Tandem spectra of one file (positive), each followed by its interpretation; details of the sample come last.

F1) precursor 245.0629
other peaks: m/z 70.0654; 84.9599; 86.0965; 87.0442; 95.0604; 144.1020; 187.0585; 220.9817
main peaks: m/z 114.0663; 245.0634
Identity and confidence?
Fragments with one fitting formula: 95.0604 C5H7N2+, 87.0442 C4H7O2+, 70.0654 C4H8N+. tR 34 s.

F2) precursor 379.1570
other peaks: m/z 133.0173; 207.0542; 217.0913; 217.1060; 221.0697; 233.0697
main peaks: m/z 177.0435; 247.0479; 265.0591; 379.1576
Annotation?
Mass differences fit C6H10O5 to 217.1060. tR 31 s.

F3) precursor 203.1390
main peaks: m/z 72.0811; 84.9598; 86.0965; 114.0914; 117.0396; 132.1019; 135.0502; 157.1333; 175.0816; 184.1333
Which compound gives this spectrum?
Ion C9H19N2O3+, likely [M+H]+ of C9H18N2O3; structure open. Class: Carboxylic acids and derivatives. Estimated probability 0.86. tR 34 s.
Ranked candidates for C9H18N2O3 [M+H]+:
- Ala-Ile, CCC(C)C(NC(=O)C(C)N)C(=O)O, p=43%
- Ala-Leu, CC(C)CC(NC(=O)C(C)N)C(=O)O, p=11%
- something else, p=46%
Fragment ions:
- 72.0811 C4H10N+ (C5H9NO3 lost)
- 86.0965 C5H12N+ (C4H7NO3 lost)
- 114.0914 C6H12NO+ (C3H7NO2 lost)
- 132.1019 C6H14NO2+ (C3H5NO lost)
- 157.1333 C8H17N2O+ (CH2O2 lost)

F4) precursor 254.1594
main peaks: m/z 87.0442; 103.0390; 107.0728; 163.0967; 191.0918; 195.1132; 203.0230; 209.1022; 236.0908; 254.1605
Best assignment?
Composition C10H24NO6+; not identified further. This scan alone may not settle the call. Estimated probability 0.93. tR 29 s.
Fragment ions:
- 87.0442 C4H7O2+ (C6H17NO4 lost)
- 103.0390 C4H7O3+ (C6H17NO3 lost)
- 163.0967 C7H15O4+ (C3H9NO2 lost)
- 191.0918 C8H15O5+ (C2H9NO lost)
- 209.1022 C8H17O6+ (C2H7N lost)
- 254.1605 C10H24NO6+ precursor

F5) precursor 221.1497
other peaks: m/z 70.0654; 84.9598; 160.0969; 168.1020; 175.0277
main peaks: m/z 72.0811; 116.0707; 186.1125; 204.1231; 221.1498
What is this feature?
Ion C9H21N2O4+, likely [M+H]+ of C9H20N2O4; structure open. Estimated probability 0.84. tR 28 s.
Ranked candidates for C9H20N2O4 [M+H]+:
- NCCCCNC(=O)CC(O)C(O)CO (in silico), p=8%
- NCCCCNCC(=O)C(O)C(O)CO (in silico), p=7%
- something else, p=85%
Fragment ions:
- 70.0654 C4H8N+ (C5H13NO4 lost)
- 72.0811 C4H10N+ (C5H11NO4 lost)
- 116.0707 C5H10NO2+ (C4H11NO2 lost)
- 160.0969 C7H14NO3+ (C2H7NO lost)
- 168.1020 C9H14NO2+ (2 H2O + NH3 lost)
- 186.1125 C9H16NO3+ (H2O + NH3 lost)
- 204.1231 C9H18NO4+ (NH3 lost)
- 221.1498 C9H21N2O4+ precursor

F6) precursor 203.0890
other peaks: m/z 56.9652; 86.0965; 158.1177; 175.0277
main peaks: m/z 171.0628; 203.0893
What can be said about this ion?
Tentative composition C7H16NaO5+. This scan alone may not settle the call. Estimated probability 0.78. tR 26 s.
Fragment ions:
- 171.0628 C6H12NaO4+ (CH4O lost)
- 203.0893 C7H16NaO5+ precursor

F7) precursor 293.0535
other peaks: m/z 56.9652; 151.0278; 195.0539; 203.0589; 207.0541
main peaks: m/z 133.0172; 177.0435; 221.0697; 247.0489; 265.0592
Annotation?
Reads as calcium adduct ion (CaC9H17O8+). Estimated probability 0.74. tR 31 s.

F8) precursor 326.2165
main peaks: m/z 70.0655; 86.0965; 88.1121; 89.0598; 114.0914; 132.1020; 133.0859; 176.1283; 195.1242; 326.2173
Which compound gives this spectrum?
Tentative composition C14H32NO7+. This ion alone may not settle the call. Estimated probability 0.75. tR 34 s.
Fragment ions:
- 70.0655 C4H8N+
- 86.0965 C5H12N+
- 88.1121 C5H14N+
- 89.0598 C4H9O2+
- 114.0914 C6H12NO+
- 132.1020 C6H14NO2+ (C8H18O5 lost)
- 176.1283 C8H18NO3+ (C6H14O4 lost)
- 195.1242 C11H17NO2+•
- 326.2173 C14H32NO7+ precursor

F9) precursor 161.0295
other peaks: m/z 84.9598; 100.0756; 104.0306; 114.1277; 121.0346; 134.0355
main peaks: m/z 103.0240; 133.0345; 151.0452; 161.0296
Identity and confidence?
Reads as magnesium adduct ion (MgC4H9O5+). Estimated probability 0.94. tR 26 s.

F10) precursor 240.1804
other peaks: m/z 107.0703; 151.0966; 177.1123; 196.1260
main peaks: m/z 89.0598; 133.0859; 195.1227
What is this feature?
[M+NH4]+ of C10H22O5, probably 3,6,9,12-Tetraoxatetradecan-1-ol, CCOCCOCCOCCOCCO. Class: Organooxygen compounds. Estimated probability 0.73. tR 31 s.
Ranked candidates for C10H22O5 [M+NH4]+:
- 3,6,9,12-Tetraoxatetradecan-1-ol, CCOCCOCCOCCOCCO, p=73%
- something else, p=27%
Fragment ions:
- 89.0598 C4H9O2+ (C6H17NO3 lost)
- 107.0703 C4H11O3+ (piece *OCCOCCO)
- 151.0966 C6H15O4+ (piece *OCCOCCOCCO)
- 177.1123 C8H17O4+ (C2H9NO lost)
- 195.1227 C8H19O5+ (C2H7N lost)

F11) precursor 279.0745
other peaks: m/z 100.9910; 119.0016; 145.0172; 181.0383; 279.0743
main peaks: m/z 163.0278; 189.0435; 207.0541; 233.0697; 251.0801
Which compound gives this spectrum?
Likely metal adduct ion. Estimated probability 0.60. tR 31 s.

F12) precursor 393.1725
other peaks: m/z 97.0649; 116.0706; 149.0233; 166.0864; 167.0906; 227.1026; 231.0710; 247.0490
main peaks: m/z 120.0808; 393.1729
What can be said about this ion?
Fragments with one fitting formula: 120.0808 C8H10N+, 116.0706 C5H10NO2+. tR 30 s.

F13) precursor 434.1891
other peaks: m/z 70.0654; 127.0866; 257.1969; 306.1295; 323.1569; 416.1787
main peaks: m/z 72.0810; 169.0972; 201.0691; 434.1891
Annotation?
Ion C17H32N5O4S2+, likely [M+H]+ of C17H31N5O4S2; structure open. Estimated probability 0.87. tR 28 s.
Fragment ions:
- 70.0654 C4H8N+
- 72.0810 C4H10N+
- 127.0866 C6H11N2O+
- 169.0972 C8H13N2O2+
- 257.1969 C12H25N4O2+ (C5H7NO2S2 lost)
- 306.1295 C12H24N3O2S2+ (C5H8N2O2 lost)
- 323.1569 C12H27N4O2S2+ (C5H5NO2 lost)
- 416.1787 C17H30N5O3S2+ (H2O lost)
- 434.1891 C17H32N5O4S2+ precursor

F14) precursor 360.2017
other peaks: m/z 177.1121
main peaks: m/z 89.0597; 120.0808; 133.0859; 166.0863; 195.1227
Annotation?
Candidate ion formulas, none certain: C17H30NO7+ (90% of fragment height). If C17H30NO7+: fragment formulas: 195.1227 C8H19O5+, 177.1121 C8H17O4+, 166.0863 C9H12NO2+, 89.0597 C4H9O2+. tR 31 s.

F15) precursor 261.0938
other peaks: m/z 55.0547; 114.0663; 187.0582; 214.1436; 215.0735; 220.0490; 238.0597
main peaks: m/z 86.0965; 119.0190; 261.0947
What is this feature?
Fragments with one fitting formula: 55.0547 C4H7+. tR 27 s.

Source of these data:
Organism: Homo sapiens
Mass spectrometer: Q Exactive
Study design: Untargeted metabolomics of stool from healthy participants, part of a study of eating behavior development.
Method: C18 RP-UHPLC, Q Exactive, positive mode
Material: stool
Extract: ethanol-water (9:1)
Clinical group: healthy
Study: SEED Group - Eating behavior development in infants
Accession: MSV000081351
